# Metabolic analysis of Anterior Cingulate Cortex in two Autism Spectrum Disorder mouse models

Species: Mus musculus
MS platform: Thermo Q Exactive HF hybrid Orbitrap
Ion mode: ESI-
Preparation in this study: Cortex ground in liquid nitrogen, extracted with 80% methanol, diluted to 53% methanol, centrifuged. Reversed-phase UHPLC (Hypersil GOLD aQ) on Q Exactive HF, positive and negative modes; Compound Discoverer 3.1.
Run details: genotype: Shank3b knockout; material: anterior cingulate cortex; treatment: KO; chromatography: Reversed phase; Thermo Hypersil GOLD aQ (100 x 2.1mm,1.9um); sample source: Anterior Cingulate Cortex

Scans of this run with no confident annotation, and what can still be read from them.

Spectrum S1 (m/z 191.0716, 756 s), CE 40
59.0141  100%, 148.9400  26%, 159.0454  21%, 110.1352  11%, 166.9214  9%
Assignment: Neutral losses: CH4O to 159.0454. Candidate ion formulas, none certain: C11H11O3- (56% of fragment height). Top candidate: [M-H]- of C11H12O3. If C11H11O3-: fragment formulas: 159.0454 C10H7O2-, 59.0141 C2H3O2-. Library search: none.

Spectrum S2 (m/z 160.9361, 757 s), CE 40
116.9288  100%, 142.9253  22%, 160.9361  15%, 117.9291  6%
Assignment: Reads as inorganic or metal-containing ion. Confidence 0.80.

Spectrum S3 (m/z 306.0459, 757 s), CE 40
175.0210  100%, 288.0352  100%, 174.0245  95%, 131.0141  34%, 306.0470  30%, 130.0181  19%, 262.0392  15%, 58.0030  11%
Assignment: Neutral losses: H2O to 288.0352. Candidate ion formulas, none certain: C14H10ClFN3O2- (93% of fragment height). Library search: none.

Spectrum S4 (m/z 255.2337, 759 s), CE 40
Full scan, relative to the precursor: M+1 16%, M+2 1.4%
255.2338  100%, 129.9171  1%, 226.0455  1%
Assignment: Ion formula C16H31O2-; adduct and structure open. This scan alone may not settle the call.

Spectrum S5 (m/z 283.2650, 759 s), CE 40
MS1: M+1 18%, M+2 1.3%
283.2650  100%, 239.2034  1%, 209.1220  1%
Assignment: Ion formula C18H35O2-; adduct and structure open. This scan alone may not settle the call.

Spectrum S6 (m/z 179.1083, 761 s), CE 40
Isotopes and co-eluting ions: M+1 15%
179.1082  100% (precursor), 59.0140  2% (C2H3O2- loss of C9H12), 142.8908  2%
Assignment: Ion formula C11H15O2-; adduct and structure open. This scan alone may not settle the call. Confidence 0.96.

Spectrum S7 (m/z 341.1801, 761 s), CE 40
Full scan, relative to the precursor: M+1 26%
341.1801  100% (precursor), 183.0126  31% (C8H7O3S- loss of C10H22O), 315.3073  6%, 96.0896  4%
Assignment: Ion formula probably C18H29O4S-. This scan alone may not settle the call. Confidence 0.70.

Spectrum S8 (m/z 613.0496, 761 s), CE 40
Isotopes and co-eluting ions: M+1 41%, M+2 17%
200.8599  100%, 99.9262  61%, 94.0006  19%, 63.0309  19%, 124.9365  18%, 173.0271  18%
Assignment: Reads as inorganic or metal-containing ion. Confidence 0.65.

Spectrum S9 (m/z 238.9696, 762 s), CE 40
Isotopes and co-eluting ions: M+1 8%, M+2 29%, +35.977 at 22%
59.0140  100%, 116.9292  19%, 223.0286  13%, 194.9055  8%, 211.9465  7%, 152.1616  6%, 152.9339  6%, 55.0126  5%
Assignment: Candidate ion formulas, none certain: C6H7O6S2- (41% of fragment height). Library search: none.

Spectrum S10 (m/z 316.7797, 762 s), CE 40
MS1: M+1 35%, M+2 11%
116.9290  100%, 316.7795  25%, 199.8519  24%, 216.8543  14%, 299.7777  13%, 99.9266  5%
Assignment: Reads as inorganic or metal-containing ion. Confidence 0.80.

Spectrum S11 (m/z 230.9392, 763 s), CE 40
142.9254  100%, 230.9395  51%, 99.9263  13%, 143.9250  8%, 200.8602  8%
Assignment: Reads as inorganic or metal-containing ion. Confidence 0.80.

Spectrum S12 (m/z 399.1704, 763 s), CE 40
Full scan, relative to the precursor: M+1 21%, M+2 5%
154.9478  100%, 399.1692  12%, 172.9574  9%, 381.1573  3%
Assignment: Ion formula probably C23H22F3N2O-. This ion alone may not settle the call. Some main peaks are unassigned, so the spectrum may be mixed.

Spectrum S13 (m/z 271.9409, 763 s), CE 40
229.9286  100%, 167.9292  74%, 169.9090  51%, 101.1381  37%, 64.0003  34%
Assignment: Reads as inorganic or metal-containing ion. This scan alone may not settle the call. Confidence 0.78.

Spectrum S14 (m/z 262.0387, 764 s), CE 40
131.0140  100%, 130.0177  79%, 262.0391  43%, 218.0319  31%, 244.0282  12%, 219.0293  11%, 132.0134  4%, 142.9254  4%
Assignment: Reads as metal adduct ion. Confidence 0.60.

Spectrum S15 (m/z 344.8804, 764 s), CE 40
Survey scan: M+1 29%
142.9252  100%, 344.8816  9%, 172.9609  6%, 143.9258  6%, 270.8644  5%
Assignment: Reads as inorganic or metal-containing ion. This scan alone may not settle the call. Confidence 0.78.
